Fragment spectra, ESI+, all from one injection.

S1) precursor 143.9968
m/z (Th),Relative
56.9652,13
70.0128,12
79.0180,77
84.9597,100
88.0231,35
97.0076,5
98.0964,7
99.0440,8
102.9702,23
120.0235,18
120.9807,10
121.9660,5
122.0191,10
Reads as inorganic or metal-containing ion. This scan alone may not settle the call. Estimated probability 0.78. RT 266 s.

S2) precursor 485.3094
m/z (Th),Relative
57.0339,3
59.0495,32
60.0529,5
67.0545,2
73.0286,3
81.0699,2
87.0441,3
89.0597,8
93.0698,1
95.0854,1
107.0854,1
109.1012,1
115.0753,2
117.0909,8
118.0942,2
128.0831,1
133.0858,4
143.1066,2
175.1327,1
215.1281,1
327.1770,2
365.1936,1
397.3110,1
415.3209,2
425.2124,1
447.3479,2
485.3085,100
By mass alone: 143.1066 C8H15O2+, 117.0909 C6H13O2+, 115.0753 C6H11O2+, 89.0597 C4H9O2+, 87.0441 C4H7O2+, 73.0286 C3H5O2+, 59.0495 C3H7O+, 57.0339 C3H5O+. Often a marker: 89.0597 (polyethylene glycol unit); isomers are possible. Ranked ion formulas (unconfirmed): C26H45O8+ 0.20. RT 273 s.

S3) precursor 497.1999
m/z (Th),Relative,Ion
67.0545,6,C5H7+
71.0494,4,C4H7O+
73.0286,11,C3H5O2+
79.0543,4,C6H7+
81.0699,6,C6H9+
83.0493,4,C5H7O+
87.0441,11,C4H7O2+
89.0597,27,C4H9O2+
91.0542,15,C7H7+
93.0699,8,C7H9+
95.0491,43,C6H7O+
105.0699,13,C8H9+
117.0699,85,C9H9+
121.0650,7,C8H9O+
129.0698,13,C10H9+
131.0855,23,C10H11+
133.0858,12,
133.1011,30,
142.0776,6,
147.0805,5,C10H11O+
147.1166,4,C11H15+
151.1117,4,C10H15O+
157.1013,20,C12H13+
175.1117,41,C12H15O+
177.1128,4,C8H17O4+
197.0938,7,C12H14NaO+
215.1274,4,C11H19O4+
235.1327,5,C14H19O3+
241.1433,12,C13H21O4+
257.1146,20,C14H18NaO3+
317.1359,30,C16H22NaO5+
377.1570,52,C18H26NaO7+
378.1609,5,
437.1776,78,C20H30NaO9+
438.1801,7,
497.1981,100,C22H34NaO11+ precursor
Likely formula C22H34O11 ([M+Na]+, ion C22H34NaO11+). Estimated probability 0.80. RT 264 s.

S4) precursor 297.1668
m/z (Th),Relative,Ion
67.0545,8,C5H7+
81.0701,11,C6H9+
83.0105,3,
84.9598,7,
85.0649,5,C5H9O+
93.0697,3,
95.0855,100,C7H11+
96.0888,6,
99.0804,5,C6H11O+
113.0961,3,
155.1067,8,C9H15O2+
155.1430,7,C10H19O+
158.9279,3,
176.9381,6,
204.9336,8,
214.9176,5,
215.1281,6,C11H19O4+
222.9440,3,
232.9282,37,
237.1098,43,C11H18NaO4+
237.1458,12,C12H22NaO3+
238.1142,4,
250.9384,21,
297.1672,73,C14H26NaO5+ precursor
Likely formula C14H26O5 ([M+Na]+, ion C14H26NaO5+). Estimated probability 0.81. RT 265 s.

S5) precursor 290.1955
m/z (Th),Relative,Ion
57.0339,3,
67.0545,5,C5H7+
69.0701,3,
71.0493,72,C4H7O+
81.0699,7,C6H9+
83.0856,10,C6H11+
93.0698,15,C7H9+
95.0854,67,C7H11+
97.0647,7,C6H9O+
107.0854,22,C8H11+
109.1011,12,C8H13+
135.1167,63,C10H15+
136.1200,3,
153.1273,100,C10H17O+
154.1306,5,
213.1483,25,C12H21O3+
Likely formula C14H24O5 ([M+NH4]+, ion C14H28NO5+). Estimated probability 0.83. RT 270 s.

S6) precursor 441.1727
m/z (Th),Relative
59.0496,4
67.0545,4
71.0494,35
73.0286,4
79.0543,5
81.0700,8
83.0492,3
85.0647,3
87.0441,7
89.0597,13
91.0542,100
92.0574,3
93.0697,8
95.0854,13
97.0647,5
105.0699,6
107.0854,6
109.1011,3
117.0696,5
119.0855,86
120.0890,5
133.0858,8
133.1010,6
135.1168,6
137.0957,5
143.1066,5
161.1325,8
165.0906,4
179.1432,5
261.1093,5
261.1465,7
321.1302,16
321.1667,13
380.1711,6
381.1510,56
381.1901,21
Mass differences fit C2H4O2 to 381.1510. By mass alone: 161.1325 C12H17+, 135.1168 C10H15+, 119.0855 C9H11+, 107.0854 C8H11+, 105.0699 C8H9+, 97.0647 C6H9O+, 95.0854 C7H11+, 93.0697 C7H9+, 91.0542 C7H7+, 89.0597 C4H9O2+, 87.0441 C4H7O2+, 81.0700 C6H9+, 79.0543 C6H7+, 71.0494 C4H7O+. Often a marker: 91.0542 (benzyl or tropylium); isomers are possible. Ranked ion formulas (unconfirmed): C19H30NaO10+ 0.28. RT 268 s.

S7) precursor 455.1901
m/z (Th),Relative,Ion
55.0546,3,C4H7+
67.0544,4,C5H7+
73.0286,5,C3H5O2+
79.0542,3,C6H7+
81.0699,6,C6H9+
87.0439,5,C4H7O2+
89.0597,25,C4H9O2+
91.0543,5,C7H7+
93.0698,10,C7H9+
95.0855,9,C7H11+
105.0697,8,C8H9+
107.0852,4,C8H11+
109.1010,4,C8H13+
119.0854,10,C9H11+
129.0696,3,C10H9+
131.0854,7,C10H11+
133.0860,12,
133.1011,34,
142.1589,3,
143.1065,7,C8H15O2+
147.0800,3,C10H11O+
147.1165,9,C11H15+
157.1011,3,C12H13+
175.1116,20,C12H15O+
177.1116,4,C8H17O4+
193.1223,14,C12H17O2+
199.1319,3,C11H19O3+
215.1042,20,C12H16NaO2+
243.1588,25,C13H23O4+
244.1613,6,
275.1249,28,C14H20NaO4+
335.1461,45,C16H24NaO6+
336.1492,4,
395.1671,48,C18H28NaO8+
396.1711,4,
455.1876,100,C20H32NaO10+ precursor
Likely formula C20H32O10 ([M+Na]+, ion C20H32NaO10+). Estimated probability 0.79. RT 269 s.
Ranked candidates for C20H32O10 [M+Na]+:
5,6,7,8-tetraacetyloxydodecanoic acid, CCCCC(OC(C)=O)C(OC(C)=O)C(OC(C)=O)C(CCCC(=O)O)OC(C)=O, p=20%
none of these, p=80%

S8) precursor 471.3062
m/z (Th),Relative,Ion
55.0547,4,C4H7+
56.0499,8,C3H6N+
57.0704,6,C4H9+
67.0546,5,C5H7+
73.0286,6,C3H5O2+
81.0700,17,C6H9+
83.0493,3,C5H7O+
83.0857,4,C6H11+
84.0444,16,C4H6NO+
84.0809,6,C5H10N+
85.0648,12,C5H9O+
86.0601,4,C4H8NO+
87.0442,8,C4H7O2+
89.0597,26,
95.0854,5,C7H11+
107.0854,5,C8H11+
109.1009,4,C8H13+
116.0707,3,C5H10NO2+
123.1168,34,C9H15+
125.0962,7,C8H13O+
133.0858,14,
143.1066,9,C8H15O2+
144.1099,4,
145.0494,13,C6H9O4+
162.0761,19,C6H12NO4+
177.1125,3,
184.1697,8,C11H22NO+
202.1072,49,C9H16NO4+
284.1854,5,C15H26NO4+
302.1953,6,C15H28NO5+
324.2163,23,C18H30NO4+
331.1861,16,C15H27N2O6+
371.2174,60,C18H31N2O6+
372.2214,6,
424.3069,6,
471.3074,100,C24H43N2O7+ precursor
Best ion formula, uncertain: C24H43N2O7+. This scan alone may not settle the call. Estimated probability 0.75. RT 268 s.

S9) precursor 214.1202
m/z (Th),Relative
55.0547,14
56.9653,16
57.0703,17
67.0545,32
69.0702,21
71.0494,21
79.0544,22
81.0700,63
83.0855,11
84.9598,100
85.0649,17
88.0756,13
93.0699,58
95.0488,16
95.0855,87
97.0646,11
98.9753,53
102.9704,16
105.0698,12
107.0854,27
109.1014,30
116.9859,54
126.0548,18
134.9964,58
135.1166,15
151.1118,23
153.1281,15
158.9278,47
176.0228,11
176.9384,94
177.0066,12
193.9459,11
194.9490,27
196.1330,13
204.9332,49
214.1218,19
The ion is C12H17NNaO+. This ion alone may not settle the call. RT 263 s.

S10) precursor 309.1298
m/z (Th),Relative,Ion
59.0495,1,C3H7O+
79.0543,7,C6H7+
81.0700,1,C6H9+
86.0964,1,
107.0854,15,C8H11+
249.1094,26,C12H18NaO4+
249.1460,2,
250.1134,1,
258.9369,2,
268.9215,2,
281.0529,2,
283.0315,1,
286.9316,13,
299.0645,1,
301.0432,1,
304.9421,1,
309.1301,100,C14H22NaO6+ precursor
Best ion formula, uncertain: C14H22NaO6+. Estimated probability 0.56. RT 274 s.

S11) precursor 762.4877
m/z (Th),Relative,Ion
67.0545,5,C5H7+
73.0286,16,C3H5O2+
87.0441,8,C4H7O2+
89.0597,37,C4H9O2+
109.1010,7,C8H13+
133.0858,22,
177.1120,6,C8H17O4+
199.1327,100,C11H19O3+
200.1360,5,
215.1279,10,C11H19O4+
229.1432,7,C12H21O4+
Best ion formula, uncertain: C35H72NO16+. Estimated probability 0.57. RT 269 s.

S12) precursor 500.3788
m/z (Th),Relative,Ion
57.0339,9,C3H5O+
59.0495,100,C3H7O+
115.0752,5,C6H11O2+
117.0909,44,C6H13O2+
175.1327,17,C9H19O3+
233.1745,5,C12H25O4+
[M+NH4]+ of C24H50O9, probably PPG (8), CC(O)COC(C)COC(C)COC(C)COC(C)COC(C)COC(C)COC(C)CO. Estimated probability 0.72. RT 272 s.
Ranked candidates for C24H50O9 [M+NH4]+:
PPG (8), CC(O)COC(C)COC(C)COC(C)COC(C)COC(C)COC(C)COC(C)CO, p=72%
CC(O)COC(C)COC(C)COC(C)COCC(C)OCC(C)OCC(C)OCC(C)O, p=6%
none of these, p=22%

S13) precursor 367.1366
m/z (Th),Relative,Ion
67.0545,5,C5H7+
79.0543,4,
81.0700,11,C6H9+
83.0491,8,C5H7O+
93.0696,5,C7H9+
95.0489,3,
95.0854,20,C7H11+
99.0803,3,
105.0697,28,C8H9+
107.0854,6,C8H11+
119.0854,4,C9H11+
123.0802,68,C8H11O+
141.0909,5,C8H13O2+
147.1168,7,C11H15+
165.0909,9,C10H13O2+
165.1271,6,C11H17O+
183.1014,9,C10H15O3+
247.0937,20,C12H16NaO4+
247.1303,6,C13H20NaO3+
307.1143,100,C14H20NaO6+
307.1506,57,
307.1871,8,
308.1175,8,
308.1540,5,
367.1351,77,C16H24NaO8+ precursor
Likely formula C16H24O8 ([M+Na]+, ion C16H24NaO8+). Estimated probability 0.87. RT 268 s.
Ranked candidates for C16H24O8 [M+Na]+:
CC(=O)OC1C(C)C(C)C(OC(C)=O)C(OC(C)=O)C1OC(C)=O, p=20%
[(2R,3S)-2,3,5-triacetyloxyoct-7-enyl] acetate, C=CCC(CC(OC(C)=O)C(COC(C)=O)OC(C)=O)OC(C)=O, p=5%
(2,3,4-triacetyloxy-5-methylcyclohexyl)methyl acetate, CC(=O)OCC1CC(C)C(OC(C)=O)C(OC(C)=O)C1OC(C)=O, p=3%
none of these, p=72%

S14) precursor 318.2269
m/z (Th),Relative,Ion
55.0548,6,C4H7+
57.0704,6,C4H9+
67.0546,14,C5H7+
69.0703,7,C5H9+
70.0655,12,
71.0495,14,C4H7O+
79.0542,6,C6H7+
81.0700,29,C6H9+
83.0857,13,C6H11+
84.0810,6,
86.0603,6,
86.0964,7,
87.0441,100,C4H7O2+
93.0700,17,C7H9+
95.0855,34,C7H11+
98.9754,11,
99.0441,16,C5H7O2+
104.9925,6,
107.0855,14,C8H11+
109.1014,13,C8H13+
113.0599,13,C6H9O2+
119.0856,7,C9H11+
121.1012,19,C9H13+
123.1169,8,C9H15+
135.1166,26,C10H15+
137.1325,14,C10H17+
153.1275,20,C10H17O+
161.1326,12,C12H17+
163.1116,14,C11H15O+
163.1487,11,C12H19+
171.1381,18,C10H19O2+
181.1214,26,
199.1322,21,C11H19O3+
241.1430,7,C13H21O4+
294.9173,17,
318.2276,7,C16H32NO5+ precursor
Likely formula C16H28O5 ([M+NH4]+, ion C16H32NO5+). This scan alone may not settle the call. Estimated probability 0.91. RT 271 s.

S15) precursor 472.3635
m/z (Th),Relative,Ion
59.0496,7,C3H7O+
67.0547,6,C5H7+
73.0287,9,C3H5O2+
81.0701,15,C6H9+
85.0649,8,C5H9O+
87.0441,15,C4H7O2+
89.0598,44,
93.0698,7,C7H9+
95.0855,9,C7H11+
103.0388,7,C4H7O3+
107.0855,6,C8H11+
109.1011,8,C8H13+
116.0708,6,
119.0856,6,C9H11+
121.0754,32,
133.0859,27,
135.1168,6,C10H15+
143.1068,19,C8H15O2+
145.0860,24,C7H13O3+
145.1008,9,C11H13+
147.1166,7,C11H15+
159.1169,8,C12H15+
161.1324,6,C12H17+
215.1275,8,C11H19O4+
216.1229,15,C10H18NO4+
227.1794,8,C17H23+
253.1949,18,C19H25+
273.1840,6,
281.2259,6,
347.2736,6,
365.2851,10,
383.2948,14,C26H39O2+
401.3053,100,C26H41O3+
402.3092,13,
419.3156,31,C26H43O4+
420.3188,6,
Tentatively 27-Norcholestanehexol, CC(CCC(O)C(O)CO)C1CCC2C3C(O)CC4CC(O)CCC4(C)C3CC(O)C12C or a related isomer (C26H46O6, [M+NH4]+). Estimated probability 0.51. RT 265 s.
Ranked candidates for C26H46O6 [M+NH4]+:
27-Norcholestanehexol, CC(CCC(O)C(O)CO)C1CCC2C3C(O)CC4CC(O)CCC4(C)C3CC(O)C12C, p=44%
none of these, p=56%

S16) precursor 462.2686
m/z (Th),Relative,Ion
55.0547,8,C4H7+
67.0546,16,C5H7+
70.0656,7,
71.0492,8,C4H7O+
73.0286,45,C3H5O2+
79.0545,9,C6H7+
81.0700,21,C6H9+
86.0965,16,
87.0441,31,C4H7O2+
89.0597,100,C4H9O2+
91.0541,8,C7H7+
93.0699,18,C7H9+
95.0856,26,C7H11+
103.0390,6,C4H7O3+
105.0699,16,C8H9+
107.0856,19,C8H11+
109.1013,16,C8H13+
117.0695,6,C9H9+
119.0855,16,C9H11+
121.1014,8,C9H13+
127.0753,8,C7H11O2+
128.0834,8,
133.0644,14,C9H9O+
133.0862,32,
133.1008,15,
135.1168,7,C10H15+
145.1012,16,C11H13+
159.1176,19,C12H15+
177.1128,7,C8H17O4+
187.1486,8,C14H19+
199.1330,7,C11H19O3+
397.1380,15,
399.1516,20,
415.1459,28,
416.1482,9,
417.1627,9,
Best ion formula, uncertain: C22H40NO9+. This ion alone may not settle the call. Estimated probability 0.62. RT 271 s.

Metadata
Source: Homo sapiens
MS platform: Q Exactive
Study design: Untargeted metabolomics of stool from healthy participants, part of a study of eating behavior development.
Extract: ethanol-water (9:1)
Material: stool
Clinical group: healthy
Method: C18 RP-UHPLC, Q Exactive, positive mode
Title: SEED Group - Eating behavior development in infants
